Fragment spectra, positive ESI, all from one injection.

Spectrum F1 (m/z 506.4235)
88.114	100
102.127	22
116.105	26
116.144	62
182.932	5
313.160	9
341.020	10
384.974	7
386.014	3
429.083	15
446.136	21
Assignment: Fragments with one fitting formula: 116.144 C7H18N+, 102.127 C6H16N+. RT 8.0 min.

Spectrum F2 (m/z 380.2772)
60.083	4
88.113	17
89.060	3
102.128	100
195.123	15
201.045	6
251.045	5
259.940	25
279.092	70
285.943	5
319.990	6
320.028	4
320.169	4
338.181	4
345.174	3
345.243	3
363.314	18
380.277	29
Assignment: Fragments with one fitting formula: 102.128 C6H16N+, 88.113 C5H14N+. RT 9.8 min.

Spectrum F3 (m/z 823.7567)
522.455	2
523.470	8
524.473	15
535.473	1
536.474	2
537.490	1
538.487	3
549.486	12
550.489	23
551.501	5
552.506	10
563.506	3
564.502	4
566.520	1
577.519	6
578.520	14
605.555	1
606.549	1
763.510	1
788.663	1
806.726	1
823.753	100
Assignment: Tentative composition C51H100NO6+. What was isolated is the M+1 isotope of that ion. RT 10.3 min.

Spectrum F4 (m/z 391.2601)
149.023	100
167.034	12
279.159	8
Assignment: Tentative formulas, best first: C22H35N2O4+ (87% of fragment height). RT 15.7 min.

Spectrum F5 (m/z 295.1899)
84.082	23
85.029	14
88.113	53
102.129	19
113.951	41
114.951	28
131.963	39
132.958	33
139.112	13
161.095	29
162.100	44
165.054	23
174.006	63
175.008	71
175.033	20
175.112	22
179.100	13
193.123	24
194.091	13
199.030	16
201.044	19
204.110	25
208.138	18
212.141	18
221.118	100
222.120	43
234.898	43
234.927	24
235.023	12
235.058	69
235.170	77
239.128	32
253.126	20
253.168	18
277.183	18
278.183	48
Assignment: Losses from the precursor: C4H8 to 239.128, C2H4O2 to 235.170. Fragments with one fitting formula: 102.129 C6H16N+, 88.113 C5H14N+, 85.029 C4H5O2+. RT 13.7 min.

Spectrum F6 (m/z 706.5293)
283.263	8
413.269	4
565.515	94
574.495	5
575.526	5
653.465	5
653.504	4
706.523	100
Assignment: Losses from the precursor: C2H8NO4P to 565.515. Tentative formulas, best first: C38H78NO6P2+ (96% of fragment height). RT 7.0 min.

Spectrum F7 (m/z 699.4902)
429.241	1
579.534	19 <C35H72NaO4+>
601.516	24 <C37H70NaO4+ loss of H3PO4>
699.492	100 <precursor>
Assignment: Likely formula C37H73O8P ([M+Na]+, ion C37H73NaO8P+). Class: Glycerophospholipids. Confidence 0.80. RT 8.9 min.

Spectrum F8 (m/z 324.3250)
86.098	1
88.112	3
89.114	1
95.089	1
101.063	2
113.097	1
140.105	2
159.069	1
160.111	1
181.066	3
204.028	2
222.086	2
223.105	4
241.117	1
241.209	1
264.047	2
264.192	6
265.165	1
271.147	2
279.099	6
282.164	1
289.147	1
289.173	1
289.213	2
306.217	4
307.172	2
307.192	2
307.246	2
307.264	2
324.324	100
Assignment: Fragments with one fitting formula: 113.097 C7H13O+, 88.112 C5H14N+. RT 7.7 min.

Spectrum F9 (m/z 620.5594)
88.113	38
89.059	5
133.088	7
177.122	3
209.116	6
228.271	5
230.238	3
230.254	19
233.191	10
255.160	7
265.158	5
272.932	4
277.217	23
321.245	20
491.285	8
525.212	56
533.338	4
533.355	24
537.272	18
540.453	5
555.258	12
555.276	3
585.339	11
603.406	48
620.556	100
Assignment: Tentative composition C39H74NO4+. This ion alone may not settle the call. RT 8.0 min.

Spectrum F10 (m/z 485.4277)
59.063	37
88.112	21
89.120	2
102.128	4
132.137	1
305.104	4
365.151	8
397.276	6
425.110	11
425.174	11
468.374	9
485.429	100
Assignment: Fragments with one fitting formula: 102.128 C6H16N+, 88.112 C5H14N+. RT 12.7 min.

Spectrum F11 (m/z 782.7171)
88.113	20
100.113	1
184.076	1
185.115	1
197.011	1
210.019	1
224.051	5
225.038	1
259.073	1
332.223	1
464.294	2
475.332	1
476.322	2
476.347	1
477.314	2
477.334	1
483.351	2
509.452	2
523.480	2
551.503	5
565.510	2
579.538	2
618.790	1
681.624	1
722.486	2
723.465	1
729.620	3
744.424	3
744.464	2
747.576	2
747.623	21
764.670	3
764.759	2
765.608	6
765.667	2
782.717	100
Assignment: Tentative composition C48H96NO6+. RT 9.5 min.

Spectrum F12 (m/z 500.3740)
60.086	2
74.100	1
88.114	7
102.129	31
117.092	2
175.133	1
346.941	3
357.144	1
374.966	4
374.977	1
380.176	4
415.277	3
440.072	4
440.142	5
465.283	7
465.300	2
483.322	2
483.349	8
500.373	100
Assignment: Losses from the precursor: NH3 to 483.349. Fragments with one fitting formula: 117.092 C6H13O2+, 102.129 C6H16N+. Tentative formulas, best first: C31H50NO4+ (31% of fragment height). RT 12.0 min.

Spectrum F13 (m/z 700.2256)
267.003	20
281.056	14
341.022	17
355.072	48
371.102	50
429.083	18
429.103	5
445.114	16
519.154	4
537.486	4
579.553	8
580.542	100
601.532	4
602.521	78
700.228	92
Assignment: Likely siloxane background ion. This scan alone may not settle the call. Confidence 0.91. RT 6.9 min.

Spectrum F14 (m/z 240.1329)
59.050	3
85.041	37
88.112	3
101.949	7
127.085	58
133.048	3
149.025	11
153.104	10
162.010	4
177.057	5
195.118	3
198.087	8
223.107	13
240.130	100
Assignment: Losses from the precursor: NH3 to 223.107, C3H6 to 198.087. Tentative formulas, best first: C11H18N3O3+ (57% of fragment height). The first would be C11H17N3O3 as [M+H]+. Assuming C11H18N3O3+: fragments: 223.107 C11H15N2O3+, 198.087 C8H12N3O3+, 127.085 C6H11N2O+, 88.112 C5H14N+, 85.041 C3H5N2O+, 59.050 C3H7O+. RT 6.7 min.

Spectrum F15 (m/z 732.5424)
88.113	1
89.060	1 <C4H9O2+>
133.085	2 <C6H13O3+>
177.112	1 <C8H17O4+>
221.137	1 <C10H21O5+>
503.302	1 <C22H47O12+>
547.331	12 <C24H51O13+>
715.516	2 <C36H75O13+ loss of NH3>
732.544	100 <precursor>
Assignment: Tentatively CCCCCCCCCCCCOCCOCCOCCOCCOCCOCCOCCOCCOCCOCCOCCOCCO or a related isomer (C36H74O13, [M+NH4]+). Class: Organooxygen compounds. Confidence 0.50. RT 12.4 min.
Possible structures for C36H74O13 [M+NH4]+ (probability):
  CCCCCCCCCCCCOCCOCCOCCOCCOCCOCCOCCOCCOCCOCCOCCOCCO (19%)
  CCCCCCCCCCC(C)OCCOCCOCCOCCOCCOCCOCCOCCOCCOCCOCCOCCO (in silico) (4%)
  other (77%)

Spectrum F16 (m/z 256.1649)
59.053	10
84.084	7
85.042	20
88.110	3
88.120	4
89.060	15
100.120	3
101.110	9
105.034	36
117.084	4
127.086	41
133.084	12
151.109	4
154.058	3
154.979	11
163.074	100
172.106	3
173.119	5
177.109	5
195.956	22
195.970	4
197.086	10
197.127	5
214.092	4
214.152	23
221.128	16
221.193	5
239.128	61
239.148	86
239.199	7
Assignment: Losses from the precursor: H2O + NH3 to 221.128. Fragments with one fitting formula: 89.060 C4H9O2+. RT 7.0 min.

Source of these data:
Organism: Rattus norvegicus
Study design: Plasma metabolomics of rats selected for high or low response to training (HRT, LRT) or high or low intrinsic running capacity (HCR, LCR). Aged rats were trained or left untrained, and young, mature and old animals were compared.
Method: RP LC-QTOF
Material: lipid standards
Project: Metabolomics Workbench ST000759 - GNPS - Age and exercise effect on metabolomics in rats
